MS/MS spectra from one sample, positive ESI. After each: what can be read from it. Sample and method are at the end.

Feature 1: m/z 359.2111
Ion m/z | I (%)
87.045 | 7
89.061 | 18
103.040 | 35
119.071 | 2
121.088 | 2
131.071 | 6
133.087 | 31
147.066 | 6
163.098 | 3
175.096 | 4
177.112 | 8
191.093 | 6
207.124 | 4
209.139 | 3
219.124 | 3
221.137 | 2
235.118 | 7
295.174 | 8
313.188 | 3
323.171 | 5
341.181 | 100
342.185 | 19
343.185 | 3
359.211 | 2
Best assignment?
Reads as magnesium adduct ion (MgC17H35O4S+). Confidence 0.81. Eluted at 149 s.

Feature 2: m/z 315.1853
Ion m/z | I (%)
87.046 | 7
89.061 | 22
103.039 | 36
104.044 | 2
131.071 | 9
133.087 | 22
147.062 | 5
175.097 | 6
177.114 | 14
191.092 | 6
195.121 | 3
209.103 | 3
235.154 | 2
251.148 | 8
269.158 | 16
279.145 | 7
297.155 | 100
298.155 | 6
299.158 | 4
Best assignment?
Reads as magnesium adduct ion (MgC15H31O3S+). Confidence 0.50. Eluted at 141 s.

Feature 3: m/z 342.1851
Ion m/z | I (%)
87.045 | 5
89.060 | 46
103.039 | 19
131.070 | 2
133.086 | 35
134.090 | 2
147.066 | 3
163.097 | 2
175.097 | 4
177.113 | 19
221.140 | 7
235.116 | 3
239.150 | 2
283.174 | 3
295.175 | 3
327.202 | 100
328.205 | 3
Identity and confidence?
Reads as magnesium adduct ion (MgC18H28N3S+). Confidence 0.64. Eluted at 150 s.

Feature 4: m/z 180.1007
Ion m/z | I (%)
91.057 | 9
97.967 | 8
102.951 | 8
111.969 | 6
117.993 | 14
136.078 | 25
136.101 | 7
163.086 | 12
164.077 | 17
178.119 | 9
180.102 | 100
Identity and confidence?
Tentative composition C10H14NO2+. This scan alone may not settle the call. Eluted at 145 s.

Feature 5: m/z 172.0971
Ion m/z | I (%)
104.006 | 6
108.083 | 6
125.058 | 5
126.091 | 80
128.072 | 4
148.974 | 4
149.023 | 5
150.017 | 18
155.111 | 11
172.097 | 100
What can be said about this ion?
Ion C8H14NO3+, likely [M+H]+ of C8H13NO3; structure open. This scan alone may not settle the call. Confidence 0.81. Eluted at 144 s.
Peak formulas, by exact mass: 126.091 C7H12NO+ | 172.097 precursor

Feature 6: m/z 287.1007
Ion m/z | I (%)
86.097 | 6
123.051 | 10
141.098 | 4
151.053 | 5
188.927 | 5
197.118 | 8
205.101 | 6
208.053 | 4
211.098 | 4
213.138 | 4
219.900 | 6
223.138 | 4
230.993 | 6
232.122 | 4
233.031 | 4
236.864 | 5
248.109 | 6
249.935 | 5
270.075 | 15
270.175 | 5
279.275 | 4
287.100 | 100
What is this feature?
Composition C13H16N2NaO4+; not identified further. Another ion of the same compound would help confirm this. Eluted at 141 s.

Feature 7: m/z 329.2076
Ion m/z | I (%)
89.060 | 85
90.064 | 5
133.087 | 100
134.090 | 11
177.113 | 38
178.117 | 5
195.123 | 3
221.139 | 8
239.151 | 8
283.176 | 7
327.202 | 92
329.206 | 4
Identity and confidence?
By mass alone: 133.087 C6H13O3+, 89.060 C4H9O2+. Often a marker: 133.087 (polyethylene glycol unit), 89.060 (polyethylene glycol unit); isomers are possible. Eluted at 148 s.

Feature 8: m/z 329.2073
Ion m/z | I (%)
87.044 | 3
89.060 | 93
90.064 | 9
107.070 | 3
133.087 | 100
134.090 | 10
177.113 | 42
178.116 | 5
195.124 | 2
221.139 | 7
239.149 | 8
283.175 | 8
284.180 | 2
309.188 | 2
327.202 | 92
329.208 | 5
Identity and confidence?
By mass alone: 133.087 C6H13O3+, 89.060 C4H9O2+. Often a marker: 133.087 (polyethylene glycol unit), 89.060 (polyethylene glycol unit); isomers are possible. Eluted at 147 s.

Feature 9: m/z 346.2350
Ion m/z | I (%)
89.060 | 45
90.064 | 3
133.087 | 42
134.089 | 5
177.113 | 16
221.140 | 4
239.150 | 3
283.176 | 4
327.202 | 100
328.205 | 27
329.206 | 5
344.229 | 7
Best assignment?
Tentatively heptaethylene glycol, OCCOCCOCCOCCOCCOCCOCCO (C14H30O8, [M+NH4]+). The selected precursor is its M+2 isotope peak. Confidence 0.55. Eluted at 147 s.

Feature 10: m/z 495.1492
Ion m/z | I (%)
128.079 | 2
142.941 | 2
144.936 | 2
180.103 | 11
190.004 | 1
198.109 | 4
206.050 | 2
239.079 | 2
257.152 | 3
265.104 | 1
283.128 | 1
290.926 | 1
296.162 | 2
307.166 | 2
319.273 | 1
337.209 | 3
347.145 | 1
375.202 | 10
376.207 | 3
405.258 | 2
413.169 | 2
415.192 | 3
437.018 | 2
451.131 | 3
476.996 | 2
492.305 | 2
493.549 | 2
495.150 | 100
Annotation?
Neutral losses: SO3 to 415.192. Eluted at 145 s.

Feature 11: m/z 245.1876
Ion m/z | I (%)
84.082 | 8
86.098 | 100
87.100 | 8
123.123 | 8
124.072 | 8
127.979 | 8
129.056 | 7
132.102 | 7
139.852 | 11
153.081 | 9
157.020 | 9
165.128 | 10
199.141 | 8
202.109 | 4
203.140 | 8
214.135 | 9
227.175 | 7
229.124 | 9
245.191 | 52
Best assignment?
By mass alone: 165.128 C11H17O+, 132.102 C6H14NO2+. Eluted at 142 s.

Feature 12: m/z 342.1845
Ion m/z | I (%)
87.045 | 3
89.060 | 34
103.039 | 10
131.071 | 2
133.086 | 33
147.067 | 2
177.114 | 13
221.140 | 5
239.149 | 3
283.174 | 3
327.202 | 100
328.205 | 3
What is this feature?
Reads as magnesium adduct ion (MgC18H28N3S+). Confidence 0.64. Eluted at 149 s.

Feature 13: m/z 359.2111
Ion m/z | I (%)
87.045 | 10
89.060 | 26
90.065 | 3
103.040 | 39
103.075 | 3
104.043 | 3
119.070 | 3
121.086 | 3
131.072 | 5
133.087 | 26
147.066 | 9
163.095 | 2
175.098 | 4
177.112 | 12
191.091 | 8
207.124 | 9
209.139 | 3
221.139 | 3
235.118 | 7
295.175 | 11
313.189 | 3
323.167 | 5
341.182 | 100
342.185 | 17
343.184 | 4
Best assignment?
Reads as magnesium adduct ion (MgC17H35O4S+). Confidence 0.81. Eluted at 150 s.

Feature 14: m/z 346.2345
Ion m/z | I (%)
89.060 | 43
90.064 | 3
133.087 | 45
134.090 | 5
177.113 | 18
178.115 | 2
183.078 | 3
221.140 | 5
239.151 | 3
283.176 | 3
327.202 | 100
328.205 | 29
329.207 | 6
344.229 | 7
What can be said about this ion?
Tentatively heptaethylene glycol, OCCOCCOCCOCCOCCOCCOCCO (C14H30O8, [M+NH4]+). The selected precursor is its M+2 isotope peak. Confidence 0.67. Eluted at 148 s.

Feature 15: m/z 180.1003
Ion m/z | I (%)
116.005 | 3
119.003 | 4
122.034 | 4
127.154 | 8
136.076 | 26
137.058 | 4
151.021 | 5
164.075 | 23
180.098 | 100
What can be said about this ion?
Tentative composition C8H15NNaO2+. This scan alone may not settle the call. Eluted at 146 s.

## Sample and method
Sample origin: Homo sapiens
Instrument: maXis
Study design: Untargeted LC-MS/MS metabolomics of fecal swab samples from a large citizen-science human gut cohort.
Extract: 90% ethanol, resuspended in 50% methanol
Clinical group: unhealthy (not otherwise specified)
Material: feces
Dataset: AmericanGut3K dataset
